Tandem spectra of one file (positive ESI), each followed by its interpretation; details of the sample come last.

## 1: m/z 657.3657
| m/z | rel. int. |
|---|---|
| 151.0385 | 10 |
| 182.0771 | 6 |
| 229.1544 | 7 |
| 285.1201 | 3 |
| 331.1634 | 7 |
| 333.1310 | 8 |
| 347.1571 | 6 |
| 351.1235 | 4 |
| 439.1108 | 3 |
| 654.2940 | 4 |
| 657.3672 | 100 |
The ion is C28H58NaO15+. This ion alone may not settle the call. Observed at 161 s.

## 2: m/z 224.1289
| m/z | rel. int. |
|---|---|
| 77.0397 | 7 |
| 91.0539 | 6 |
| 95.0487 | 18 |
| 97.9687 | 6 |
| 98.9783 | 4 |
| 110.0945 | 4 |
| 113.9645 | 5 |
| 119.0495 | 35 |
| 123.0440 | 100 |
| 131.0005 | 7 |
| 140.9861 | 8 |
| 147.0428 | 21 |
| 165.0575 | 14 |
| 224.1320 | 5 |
Tentative formulas, best first: C12H18NO3+ (39% of fragment height). Low-mass fragments fit 123.0440 C7H7O2+, 91.0539 C7H7+. Observed at 27 s.

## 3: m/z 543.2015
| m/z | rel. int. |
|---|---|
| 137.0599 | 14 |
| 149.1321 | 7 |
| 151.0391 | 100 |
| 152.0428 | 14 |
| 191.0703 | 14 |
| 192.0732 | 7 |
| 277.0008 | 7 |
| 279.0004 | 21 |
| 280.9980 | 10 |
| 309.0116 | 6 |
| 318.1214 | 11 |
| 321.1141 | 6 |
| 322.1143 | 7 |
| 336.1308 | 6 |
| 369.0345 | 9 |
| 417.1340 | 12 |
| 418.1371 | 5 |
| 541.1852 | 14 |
Low-mass fragments fit 149.1321 C11H17+, 137.0599 C8H9O2+. Observed at 225 s.

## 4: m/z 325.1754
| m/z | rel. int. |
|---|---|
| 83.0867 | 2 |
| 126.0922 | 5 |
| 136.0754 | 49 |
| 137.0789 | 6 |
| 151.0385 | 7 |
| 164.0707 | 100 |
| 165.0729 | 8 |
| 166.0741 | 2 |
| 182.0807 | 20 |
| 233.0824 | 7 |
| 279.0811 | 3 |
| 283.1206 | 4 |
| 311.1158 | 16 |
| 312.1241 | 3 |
Ion formula probably C16H25N2O5+. The call may need more than this one scan. Observed at 162 s.
Peak formulas, by exact mass: 182.0807 C9H12NO3+ (C7H13NO2 lost); 164.0707 C9H10NO2+ (C7H15NO3 lost); 151.0385 C8H7O3+ (C8H18N2O2 lost); 136.0754 C8H10NO+ (C8H15NO4 lost); 126.0922 C7H12NO+ (C9H13NO4 lost)

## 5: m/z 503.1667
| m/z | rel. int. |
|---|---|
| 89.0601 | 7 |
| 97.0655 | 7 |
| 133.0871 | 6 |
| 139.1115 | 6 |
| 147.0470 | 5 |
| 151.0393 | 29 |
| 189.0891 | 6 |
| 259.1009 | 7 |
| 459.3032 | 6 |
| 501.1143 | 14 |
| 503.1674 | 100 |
Low-mass fragments fit 139.1115 C9H15O+, 89.0601 C4H9O2+. Observed at 197 s.

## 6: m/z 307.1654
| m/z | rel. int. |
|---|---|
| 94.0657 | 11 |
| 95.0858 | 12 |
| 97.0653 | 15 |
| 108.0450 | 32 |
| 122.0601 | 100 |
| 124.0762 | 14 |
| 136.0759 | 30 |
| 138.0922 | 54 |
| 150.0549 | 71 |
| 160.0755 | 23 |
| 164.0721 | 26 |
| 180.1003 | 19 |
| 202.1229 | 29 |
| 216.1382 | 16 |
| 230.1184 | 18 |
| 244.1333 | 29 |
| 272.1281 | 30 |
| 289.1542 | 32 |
Likely formula C16H22N2O4 ([M+H]+, ion C16H23N2O4+). Observed at 169 s.
Peak formulas, by exact mass: 289.1542 C16H21N2O3+ (H2O lost); 272.1281 C16H18NO3+ (H2O + NH3 lost); 244.1333 C15H18NO2+ (CH5NO2 lost); 230.1184 C14H16NO2+ (C2H7NO2 lost); 216.1382 C14H18NO+ (C2H5NO3 lost); 202.1229 C13H16NO+ (C3H7NO3 lost); 160.0755 C10H10NO+ (C6H13NO3 lost); 150.0549 C8H8NO2+ (C8H15NO2 lost); 138.0922 C8H12NO+ (C8H11NO3 lost); 136.0759 C8H10NO+ (C8H13NO3 lost); 124.0762 C7H10NO+ (C9H13NO3 lost); 122.0601 C7H8NO+ (C9H15NO3 lost); 108.0450 C6H6NO+ (C10H17NO3 lost); 97.0653 C6H9O+; 95.0858 C7H11+; 94.0657 C6H8N+

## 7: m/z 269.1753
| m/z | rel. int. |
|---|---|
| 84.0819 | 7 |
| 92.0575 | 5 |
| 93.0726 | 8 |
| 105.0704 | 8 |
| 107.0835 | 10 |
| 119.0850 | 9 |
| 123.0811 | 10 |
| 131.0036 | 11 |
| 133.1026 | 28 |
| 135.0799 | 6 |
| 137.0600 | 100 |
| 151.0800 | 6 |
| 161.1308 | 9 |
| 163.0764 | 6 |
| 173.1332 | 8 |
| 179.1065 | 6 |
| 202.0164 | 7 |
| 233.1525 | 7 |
Ion formula probably C15H25O4+. Observed at 149 s.
Peak formulas, by exact mass: 179.1065 C11H15O2+ (C4H10O2 lost); 173.1332 C13H17+ (C2H8O4 lost); 137.0600 C8H9O2+ (C7H16O2 lost); 135.0799 C9H11O+ (C6H14O3 lost); 123.0811 C8H11O+ (C7H14O3 lost); 119.0850 C9H11+ (C6H14O4 lost); 105.0704 C8H9+ (C7H16O4 lost)

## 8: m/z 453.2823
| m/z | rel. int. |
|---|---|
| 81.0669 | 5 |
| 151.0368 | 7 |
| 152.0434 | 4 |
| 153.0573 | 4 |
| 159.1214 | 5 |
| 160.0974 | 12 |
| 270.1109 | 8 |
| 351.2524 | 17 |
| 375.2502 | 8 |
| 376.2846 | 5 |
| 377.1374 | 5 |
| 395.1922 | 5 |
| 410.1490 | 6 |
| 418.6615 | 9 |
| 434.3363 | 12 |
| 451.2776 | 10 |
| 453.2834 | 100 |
Ion formula probably C23H42NaO7+. A better scan would help confirm this. Observed at 200 s.

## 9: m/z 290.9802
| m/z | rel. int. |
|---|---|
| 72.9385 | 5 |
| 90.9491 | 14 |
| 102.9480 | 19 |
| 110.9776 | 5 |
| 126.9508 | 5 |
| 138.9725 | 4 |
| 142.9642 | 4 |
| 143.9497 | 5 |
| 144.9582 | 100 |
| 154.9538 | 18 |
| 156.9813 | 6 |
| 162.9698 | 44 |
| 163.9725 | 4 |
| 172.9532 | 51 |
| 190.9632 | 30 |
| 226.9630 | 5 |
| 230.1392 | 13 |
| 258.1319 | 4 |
Likely inorganic or metal-containing ion. Observed at 22 s.

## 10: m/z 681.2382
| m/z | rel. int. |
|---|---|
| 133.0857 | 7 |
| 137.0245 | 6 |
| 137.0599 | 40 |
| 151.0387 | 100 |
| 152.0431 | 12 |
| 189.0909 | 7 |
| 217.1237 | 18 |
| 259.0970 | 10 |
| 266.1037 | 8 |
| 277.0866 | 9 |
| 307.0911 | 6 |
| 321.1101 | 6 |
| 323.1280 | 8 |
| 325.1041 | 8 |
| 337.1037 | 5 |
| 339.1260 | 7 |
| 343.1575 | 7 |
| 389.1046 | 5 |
Low-mass fragments fit 151.0387 C8H7O3+, 133.0857 C6H13O3+. Observed at 202 s.

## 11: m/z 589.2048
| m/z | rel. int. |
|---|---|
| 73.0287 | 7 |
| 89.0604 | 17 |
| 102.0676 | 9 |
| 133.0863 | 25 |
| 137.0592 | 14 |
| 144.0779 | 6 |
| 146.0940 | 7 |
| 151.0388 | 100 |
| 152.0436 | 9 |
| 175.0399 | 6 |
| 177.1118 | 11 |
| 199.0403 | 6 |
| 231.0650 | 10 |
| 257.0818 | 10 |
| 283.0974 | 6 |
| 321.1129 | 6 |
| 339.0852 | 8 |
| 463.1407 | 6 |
Low-mass fragments fit 151.0388 C8H7O3+, 133.0863 C6H13O3+, 89.0604 C4H9O2+, 73.0287 C3H5O2+. Observed at 197 s.

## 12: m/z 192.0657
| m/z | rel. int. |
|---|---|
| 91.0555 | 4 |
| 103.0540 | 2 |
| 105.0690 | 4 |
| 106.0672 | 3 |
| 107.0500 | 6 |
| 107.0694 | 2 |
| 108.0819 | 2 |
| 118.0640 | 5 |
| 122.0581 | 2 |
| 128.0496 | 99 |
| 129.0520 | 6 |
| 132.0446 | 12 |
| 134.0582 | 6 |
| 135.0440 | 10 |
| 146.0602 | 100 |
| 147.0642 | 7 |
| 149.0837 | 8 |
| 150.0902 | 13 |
Likely (2-oxo-2,3-dihydro-1H-indol-3-yl)acetic acid, O=C(O)CC1C(O)=Nc2ccccc21 (C10H9NO3, [M+H]+). Class: Indoles and derivatives. Observed at 146 s.
Chance of each structure for C10H9NO3 [M+H]+: 0.86 (2-oxo-2,3-dihydro-1H-indol-3-yl)acetic acid, O=C(O)CC1C(O)=Nc2ccccc21; 0.14 not listed
Peak formulas, by exact mass: 146.0602 C9H8NO+ (CH2O2 lost); 135.0440 C8H7O2+ (C2H3NO lost); 132.0446 C8H6NO+ (*C1C(O)=Nc2ccccc21); 128.0496 C9H6N+ (CH2O2 + H2O lost); 107.0500 C7H7O+ (C3H3NO2 lost)

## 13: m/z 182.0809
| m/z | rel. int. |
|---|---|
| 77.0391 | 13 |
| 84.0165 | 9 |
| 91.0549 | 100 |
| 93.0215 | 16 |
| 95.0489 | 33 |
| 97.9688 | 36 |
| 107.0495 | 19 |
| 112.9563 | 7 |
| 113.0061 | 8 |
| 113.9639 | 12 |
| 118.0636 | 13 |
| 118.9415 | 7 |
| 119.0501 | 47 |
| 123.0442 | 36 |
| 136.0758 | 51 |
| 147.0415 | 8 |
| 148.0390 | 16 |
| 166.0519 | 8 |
Likely Tyrosine, NC(Cc1ccc(O)cc1)C(=O)O (C9H11NO3, [M+H]+). Observed at 23 s.
Chance of each structure for C9H11NO3 [M+H]+: 0.87 Tyrosine, NC(Cc1ccc(O)cc1)C(=O)O; 0.13 not listed
Peak formulas, by exact mass: 148.0390 C8H6NO2+ (CH6O lost); 136.0758 C8H10NO+ tyrosine immonium; 123.0442 C7H7O2+ (C2H5NO lost); 119.0501 C8H7O+ (CH5NO2 lost); 107.0495 C7H7O+ hydroxybenzyl; 95.0489 C6H7O+ (*c1ccc(O)cc1); 93.0215 C5H3NO+•; 91.0549 C7H7+ benzyl/tropylium; 77.0391 C6H5+ phenyl

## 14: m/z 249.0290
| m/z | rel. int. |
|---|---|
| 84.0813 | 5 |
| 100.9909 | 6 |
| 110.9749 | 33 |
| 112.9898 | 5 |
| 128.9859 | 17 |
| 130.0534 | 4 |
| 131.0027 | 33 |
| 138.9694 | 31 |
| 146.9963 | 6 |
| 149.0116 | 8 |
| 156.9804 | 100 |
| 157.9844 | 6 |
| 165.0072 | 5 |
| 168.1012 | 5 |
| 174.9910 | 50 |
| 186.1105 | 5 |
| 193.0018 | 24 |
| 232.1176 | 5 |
Probably not a sample metabolite as such: calcium adduct ion, CaC7H13O7+. Observed at 21 s.

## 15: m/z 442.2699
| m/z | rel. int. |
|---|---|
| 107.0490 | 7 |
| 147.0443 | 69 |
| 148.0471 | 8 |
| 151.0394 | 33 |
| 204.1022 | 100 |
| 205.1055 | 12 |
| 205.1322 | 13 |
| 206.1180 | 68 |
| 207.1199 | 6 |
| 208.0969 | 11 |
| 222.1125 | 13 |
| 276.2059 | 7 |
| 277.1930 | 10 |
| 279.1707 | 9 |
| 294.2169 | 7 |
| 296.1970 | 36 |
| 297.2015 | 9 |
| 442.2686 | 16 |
Low-mass fragments fit 107.0490 C7H7O+. Observed at 153 s.

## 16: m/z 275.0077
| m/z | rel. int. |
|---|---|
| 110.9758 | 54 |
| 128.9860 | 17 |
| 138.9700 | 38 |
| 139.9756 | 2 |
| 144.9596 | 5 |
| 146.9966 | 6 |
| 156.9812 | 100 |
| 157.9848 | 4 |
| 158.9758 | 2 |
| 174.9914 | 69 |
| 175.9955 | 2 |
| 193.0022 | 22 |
Likely metal adduct ion. Observed at 22 s.

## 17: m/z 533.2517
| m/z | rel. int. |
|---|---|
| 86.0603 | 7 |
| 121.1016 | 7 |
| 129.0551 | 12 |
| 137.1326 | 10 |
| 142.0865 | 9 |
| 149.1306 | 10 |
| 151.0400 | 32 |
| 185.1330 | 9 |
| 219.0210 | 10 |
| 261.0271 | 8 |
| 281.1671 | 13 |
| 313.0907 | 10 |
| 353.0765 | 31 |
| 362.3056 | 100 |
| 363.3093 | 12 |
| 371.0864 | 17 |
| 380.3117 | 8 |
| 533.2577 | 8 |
Low-mass fragments fit 142.0865 C7H12NO2+, 137.1326 C10H17+, 129.0551 C6H9O3+, 121.1016 C9H13+, 86.0603 C4H8NO+. Observed at 226 s.

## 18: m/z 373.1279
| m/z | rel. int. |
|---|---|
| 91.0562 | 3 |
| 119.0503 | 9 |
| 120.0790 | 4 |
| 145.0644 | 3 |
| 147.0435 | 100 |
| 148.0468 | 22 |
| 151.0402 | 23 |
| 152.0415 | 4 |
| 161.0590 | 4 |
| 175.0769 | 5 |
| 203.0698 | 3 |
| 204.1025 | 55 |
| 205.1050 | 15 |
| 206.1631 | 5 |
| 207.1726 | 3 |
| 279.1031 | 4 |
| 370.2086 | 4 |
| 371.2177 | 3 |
Ion formula probably C20H21O7+. A better scan would help confirm this. Observed at 161 s.
Peak formulas, by exact mass: 151.0402 C8H7O3+; 147.0435 C9H7O2+

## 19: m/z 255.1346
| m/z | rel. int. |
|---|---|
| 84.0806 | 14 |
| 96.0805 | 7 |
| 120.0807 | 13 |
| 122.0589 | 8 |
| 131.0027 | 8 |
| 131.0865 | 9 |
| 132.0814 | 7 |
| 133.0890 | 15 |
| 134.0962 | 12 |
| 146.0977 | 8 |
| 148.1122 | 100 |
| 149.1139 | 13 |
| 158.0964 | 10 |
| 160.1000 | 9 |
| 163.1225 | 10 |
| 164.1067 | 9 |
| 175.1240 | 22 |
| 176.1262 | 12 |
Likely formula C12H18N2O4 ([M+H]+, ion C12H19N2O4+). Observed at 59 s.
Chance of each structure for C12H18N2O4 [M+H]+: 0.30 pyrraline, NC(CCCCn1c(C=O)ccc1CO)C(=O)O; 0.70 not listed
Peak formulas, by exact mass: 175.1240 C11H15N2+ (CH4O4 lost); 164.1067 C10H14NO+ (C2H5NO3 lost); 163.1225 C10H15N2+ (C2H4O4 lost); 158.0964 C11H12N+ (CH7NO4 lost); 148.1122 C10H14N+ (C2H5NO4 lost); 134.0962 C9H12N+ (C3H7NO4 lost); 133.0890 C9H11N+•; 132.0814 C9H10N+ (C3H9NO4 lost); 131.0865 C10H11+ (C2H8N2O4 lost); 120.0807 C8H10N+ (C4H9NO4 lost); 96.0805 C6H10N+ (C6H9NO4 lost); 84.0806 C5H10N+ (C7H9NO4 lost)

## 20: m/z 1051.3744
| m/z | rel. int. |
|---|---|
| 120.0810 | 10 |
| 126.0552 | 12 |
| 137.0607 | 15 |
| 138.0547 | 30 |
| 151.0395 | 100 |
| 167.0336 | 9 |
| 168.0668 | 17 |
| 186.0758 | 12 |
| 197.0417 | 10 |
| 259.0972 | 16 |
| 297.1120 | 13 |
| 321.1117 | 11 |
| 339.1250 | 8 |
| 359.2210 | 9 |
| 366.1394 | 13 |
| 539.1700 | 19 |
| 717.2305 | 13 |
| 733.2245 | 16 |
Low-mass fragments fit 138.0547 C7H8NO2+, 126.0552 C6H8NO2+, 120.0810 C8H10N+. Observed at 214 s.

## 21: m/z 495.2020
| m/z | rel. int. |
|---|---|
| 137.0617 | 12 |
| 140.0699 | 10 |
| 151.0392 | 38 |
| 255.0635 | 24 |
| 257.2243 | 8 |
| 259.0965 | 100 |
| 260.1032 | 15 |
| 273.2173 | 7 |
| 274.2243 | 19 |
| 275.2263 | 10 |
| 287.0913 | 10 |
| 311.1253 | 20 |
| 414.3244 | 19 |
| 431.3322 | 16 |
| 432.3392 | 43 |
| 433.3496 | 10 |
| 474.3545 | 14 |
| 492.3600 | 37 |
Ion formula probably C28H31O8+. Observed at 191 s.

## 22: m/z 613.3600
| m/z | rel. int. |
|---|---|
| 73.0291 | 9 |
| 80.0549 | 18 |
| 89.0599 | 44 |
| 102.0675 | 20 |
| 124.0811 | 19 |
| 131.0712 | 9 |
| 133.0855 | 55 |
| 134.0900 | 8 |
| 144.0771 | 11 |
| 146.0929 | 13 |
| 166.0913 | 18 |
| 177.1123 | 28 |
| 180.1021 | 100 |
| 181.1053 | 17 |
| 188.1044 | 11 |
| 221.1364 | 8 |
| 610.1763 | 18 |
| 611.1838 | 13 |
Low-mass fragments fit 146.0929 C5H12N3O2+, 144.0771 C5H10N3O2+, 89.0599 C4H9O2+. Observed at 192 s.

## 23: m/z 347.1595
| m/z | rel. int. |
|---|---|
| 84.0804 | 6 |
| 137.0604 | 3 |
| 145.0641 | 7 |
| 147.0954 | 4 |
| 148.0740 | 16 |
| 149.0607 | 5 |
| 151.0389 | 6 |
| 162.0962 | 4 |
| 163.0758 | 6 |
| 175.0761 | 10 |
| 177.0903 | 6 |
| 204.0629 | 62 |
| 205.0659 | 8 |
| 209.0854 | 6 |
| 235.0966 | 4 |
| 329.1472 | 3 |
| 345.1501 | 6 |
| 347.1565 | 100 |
Low-mass fragments fit 137.0604 C8H9O2+, 84.0804 C5H10N+. Observed at 161 s.

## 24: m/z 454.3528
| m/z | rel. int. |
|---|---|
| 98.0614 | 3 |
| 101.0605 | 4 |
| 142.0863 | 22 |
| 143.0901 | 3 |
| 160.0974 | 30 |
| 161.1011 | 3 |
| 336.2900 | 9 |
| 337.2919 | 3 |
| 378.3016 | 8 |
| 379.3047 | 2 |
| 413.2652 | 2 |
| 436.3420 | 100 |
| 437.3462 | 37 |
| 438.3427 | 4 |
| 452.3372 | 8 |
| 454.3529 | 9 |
Mass differences fit H2O to 436.3420. Low-mass fragments fit 160.0974 C7H14NO3+, 142.0863 C7H12NO2+. Observed at 229 s.

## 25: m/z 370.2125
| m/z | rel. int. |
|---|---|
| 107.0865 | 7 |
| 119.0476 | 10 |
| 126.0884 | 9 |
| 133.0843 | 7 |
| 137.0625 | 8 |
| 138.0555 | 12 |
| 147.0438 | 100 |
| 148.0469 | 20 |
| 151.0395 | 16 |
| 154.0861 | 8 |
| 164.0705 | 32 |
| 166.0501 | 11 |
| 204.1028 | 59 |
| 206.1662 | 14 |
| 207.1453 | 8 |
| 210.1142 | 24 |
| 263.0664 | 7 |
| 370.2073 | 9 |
Likely formula C21H27N3O3 ([M+H]+, ion C21H28N3O3+). A better scan would help confirm this. Observed at 163 s.
Peak formulas, by exact mass: 206.1662 C12H20N3+ (C9H8O3 lost); 204.1028 C12H14NO2+ (C9H14N2O lost); 166.0501 C8H8NO3+; 164.0705 C9H10NO2+; 154.0861 C8H12NO2+; 151.0395 C8H7O3+; 147.0438 C9H7O2+; 138.0555 C7H8NO2+; 119.0476 C6H5N3+•; 107.0865 C8H11+
